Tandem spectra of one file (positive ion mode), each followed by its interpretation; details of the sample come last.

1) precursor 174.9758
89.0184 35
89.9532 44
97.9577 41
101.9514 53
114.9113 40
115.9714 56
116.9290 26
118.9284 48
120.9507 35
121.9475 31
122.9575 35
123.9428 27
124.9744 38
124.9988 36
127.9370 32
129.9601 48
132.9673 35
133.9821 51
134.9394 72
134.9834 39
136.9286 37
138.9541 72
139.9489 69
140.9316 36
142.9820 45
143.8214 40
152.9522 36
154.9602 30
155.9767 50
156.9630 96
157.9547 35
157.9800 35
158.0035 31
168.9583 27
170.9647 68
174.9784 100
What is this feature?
Reads as inorganic or metal-containing ion. Retention time: 49.5 min.

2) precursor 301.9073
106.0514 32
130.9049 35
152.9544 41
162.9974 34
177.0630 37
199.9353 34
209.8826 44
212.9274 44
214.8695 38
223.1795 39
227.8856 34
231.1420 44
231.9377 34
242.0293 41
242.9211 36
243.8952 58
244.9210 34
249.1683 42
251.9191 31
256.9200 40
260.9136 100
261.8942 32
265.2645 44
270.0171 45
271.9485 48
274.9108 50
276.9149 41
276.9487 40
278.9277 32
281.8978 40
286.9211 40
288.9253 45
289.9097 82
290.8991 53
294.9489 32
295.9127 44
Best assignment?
Reads as inorganic or metal-containing ion. Retention time: 48.7 min.

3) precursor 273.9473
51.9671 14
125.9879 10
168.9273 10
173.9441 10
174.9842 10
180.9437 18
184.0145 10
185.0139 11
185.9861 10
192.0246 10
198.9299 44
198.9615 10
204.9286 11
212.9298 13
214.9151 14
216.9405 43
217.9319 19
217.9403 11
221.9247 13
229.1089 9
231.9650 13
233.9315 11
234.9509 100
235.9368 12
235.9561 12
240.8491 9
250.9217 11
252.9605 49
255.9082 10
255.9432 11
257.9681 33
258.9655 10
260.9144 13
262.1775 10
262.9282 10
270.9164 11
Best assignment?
Reads as inorganic or metal-containing ion. Retention time: 48.9 min.

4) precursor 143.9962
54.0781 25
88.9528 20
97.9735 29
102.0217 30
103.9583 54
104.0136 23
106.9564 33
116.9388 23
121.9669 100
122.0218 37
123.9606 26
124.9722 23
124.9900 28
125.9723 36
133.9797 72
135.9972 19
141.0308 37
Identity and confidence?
Reads as inorganic or metal-containing ion. Retention time: 48.3 min.

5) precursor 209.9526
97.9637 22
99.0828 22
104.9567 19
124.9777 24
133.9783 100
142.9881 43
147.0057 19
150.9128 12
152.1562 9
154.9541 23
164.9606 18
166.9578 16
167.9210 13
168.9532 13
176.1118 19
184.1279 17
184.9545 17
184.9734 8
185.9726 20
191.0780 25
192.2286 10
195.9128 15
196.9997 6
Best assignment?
Reads as inorganic or metal-containing ion. Retention time: 50.0 min.

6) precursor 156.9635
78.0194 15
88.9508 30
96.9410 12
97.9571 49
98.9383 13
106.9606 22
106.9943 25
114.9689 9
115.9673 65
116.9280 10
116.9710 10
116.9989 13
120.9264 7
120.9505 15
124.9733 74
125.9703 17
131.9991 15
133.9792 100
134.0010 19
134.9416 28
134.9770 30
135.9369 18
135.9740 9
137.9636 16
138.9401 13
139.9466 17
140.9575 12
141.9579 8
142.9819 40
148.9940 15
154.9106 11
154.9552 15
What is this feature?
Reads as inorganic or metal-containing ion. Retention time: 49.6 min.

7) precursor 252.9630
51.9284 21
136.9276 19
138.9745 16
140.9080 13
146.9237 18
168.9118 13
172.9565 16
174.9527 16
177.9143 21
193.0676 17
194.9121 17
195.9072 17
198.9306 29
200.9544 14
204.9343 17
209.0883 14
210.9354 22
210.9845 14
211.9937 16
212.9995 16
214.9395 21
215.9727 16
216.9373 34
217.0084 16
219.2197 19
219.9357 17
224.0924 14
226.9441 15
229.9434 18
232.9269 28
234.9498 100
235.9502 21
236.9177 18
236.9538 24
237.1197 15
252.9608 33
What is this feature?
Reads as inorganic or metal-containing ion. Retention time: 47.9 min.

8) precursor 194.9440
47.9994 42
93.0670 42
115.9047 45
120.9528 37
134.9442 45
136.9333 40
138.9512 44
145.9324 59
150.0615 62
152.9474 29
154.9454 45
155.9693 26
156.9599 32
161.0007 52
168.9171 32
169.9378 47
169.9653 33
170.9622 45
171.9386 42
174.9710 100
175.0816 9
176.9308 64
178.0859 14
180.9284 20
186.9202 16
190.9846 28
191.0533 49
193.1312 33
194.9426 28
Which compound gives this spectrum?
Reads as inorganic or metal-containing ion. Retention time: 49.6 min.

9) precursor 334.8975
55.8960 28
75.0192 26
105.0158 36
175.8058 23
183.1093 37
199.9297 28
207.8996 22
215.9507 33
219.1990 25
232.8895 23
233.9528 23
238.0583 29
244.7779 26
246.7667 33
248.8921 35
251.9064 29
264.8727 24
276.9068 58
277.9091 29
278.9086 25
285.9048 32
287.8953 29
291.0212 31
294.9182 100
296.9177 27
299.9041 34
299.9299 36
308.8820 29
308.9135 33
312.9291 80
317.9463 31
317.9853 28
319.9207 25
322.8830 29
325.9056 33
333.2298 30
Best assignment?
Reads as inorganic or metal-containing ion. Retention time: 49.1 min.

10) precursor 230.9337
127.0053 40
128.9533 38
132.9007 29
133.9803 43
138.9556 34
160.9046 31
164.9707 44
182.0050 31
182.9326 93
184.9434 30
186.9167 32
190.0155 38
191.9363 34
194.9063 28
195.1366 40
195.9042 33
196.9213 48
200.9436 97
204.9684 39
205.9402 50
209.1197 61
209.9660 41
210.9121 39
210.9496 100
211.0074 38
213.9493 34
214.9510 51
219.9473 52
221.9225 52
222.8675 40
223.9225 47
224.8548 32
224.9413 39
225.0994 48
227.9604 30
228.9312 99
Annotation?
Reads as inorganic or metal-containing ion. Retention time: 49.1 min.

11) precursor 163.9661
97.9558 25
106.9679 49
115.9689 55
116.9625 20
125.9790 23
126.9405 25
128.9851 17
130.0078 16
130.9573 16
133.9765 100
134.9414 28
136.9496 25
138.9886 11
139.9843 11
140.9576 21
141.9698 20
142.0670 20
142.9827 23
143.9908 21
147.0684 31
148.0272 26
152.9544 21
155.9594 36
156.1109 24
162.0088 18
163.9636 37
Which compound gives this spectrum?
Reads as inorganic or metal-containing ion. Retention time: 49.2 min.

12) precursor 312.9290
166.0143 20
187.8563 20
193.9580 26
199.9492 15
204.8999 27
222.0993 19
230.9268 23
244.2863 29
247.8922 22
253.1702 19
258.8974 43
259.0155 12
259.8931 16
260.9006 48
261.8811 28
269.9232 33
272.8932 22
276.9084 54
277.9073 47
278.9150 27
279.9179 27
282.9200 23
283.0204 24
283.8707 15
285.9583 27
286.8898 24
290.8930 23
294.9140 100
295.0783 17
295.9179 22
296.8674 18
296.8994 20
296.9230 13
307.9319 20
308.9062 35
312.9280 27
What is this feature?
Reads as inorganic or metal-containing ion. Retention time: 49.5 min.

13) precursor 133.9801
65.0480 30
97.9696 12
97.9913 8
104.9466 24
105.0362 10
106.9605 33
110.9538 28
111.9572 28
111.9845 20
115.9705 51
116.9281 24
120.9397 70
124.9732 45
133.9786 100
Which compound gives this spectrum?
Reads as inorganic or metal-containing ion. Retention time: 49.6 min.

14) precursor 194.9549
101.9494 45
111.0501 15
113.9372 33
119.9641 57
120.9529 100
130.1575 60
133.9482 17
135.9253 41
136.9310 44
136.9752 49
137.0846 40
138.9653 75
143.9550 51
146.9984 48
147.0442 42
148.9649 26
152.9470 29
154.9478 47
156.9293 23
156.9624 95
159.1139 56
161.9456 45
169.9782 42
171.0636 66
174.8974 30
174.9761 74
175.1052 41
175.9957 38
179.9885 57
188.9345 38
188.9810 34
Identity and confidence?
Reads as inorganic or metal-containing ion. Retention time: 48.7 min.

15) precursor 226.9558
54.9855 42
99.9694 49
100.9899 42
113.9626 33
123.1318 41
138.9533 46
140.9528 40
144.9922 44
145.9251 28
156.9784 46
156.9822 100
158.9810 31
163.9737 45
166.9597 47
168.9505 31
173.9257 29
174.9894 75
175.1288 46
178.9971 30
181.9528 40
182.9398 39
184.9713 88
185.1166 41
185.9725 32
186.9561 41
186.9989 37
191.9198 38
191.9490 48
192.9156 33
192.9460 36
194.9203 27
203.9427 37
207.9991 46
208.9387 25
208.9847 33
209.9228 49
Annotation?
Reads as inorganic or metal-containing ion. Retention time: 49.5 min.

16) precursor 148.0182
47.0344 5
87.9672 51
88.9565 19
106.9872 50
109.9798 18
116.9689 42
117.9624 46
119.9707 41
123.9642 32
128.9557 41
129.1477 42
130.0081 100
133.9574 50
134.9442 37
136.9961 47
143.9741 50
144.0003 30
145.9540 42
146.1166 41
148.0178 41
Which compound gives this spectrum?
Reads as inorganic or metal-containing ion. Retention time: 48.8 min.

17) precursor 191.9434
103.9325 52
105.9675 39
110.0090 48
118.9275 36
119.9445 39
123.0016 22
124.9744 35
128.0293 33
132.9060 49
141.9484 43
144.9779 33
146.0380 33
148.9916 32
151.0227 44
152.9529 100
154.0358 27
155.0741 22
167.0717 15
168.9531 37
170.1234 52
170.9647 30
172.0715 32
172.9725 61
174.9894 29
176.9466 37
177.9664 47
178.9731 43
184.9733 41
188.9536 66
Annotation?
Reads as inorganic or metal-containing ion. Retention time: 49.3 min.

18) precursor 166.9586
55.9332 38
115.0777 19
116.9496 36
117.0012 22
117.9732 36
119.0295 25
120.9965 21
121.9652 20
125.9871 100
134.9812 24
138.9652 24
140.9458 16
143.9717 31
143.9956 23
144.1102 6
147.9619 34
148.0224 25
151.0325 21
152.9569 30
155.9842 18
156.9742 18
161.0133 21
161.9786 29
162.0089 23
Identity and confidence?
Reads as inorganic or metal-containing ion. Retention time: 49.2 min.

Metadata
Species: Mus musculus
MS platform: maXis
Material: feces
Title: Autism MIA mouse model 20140808
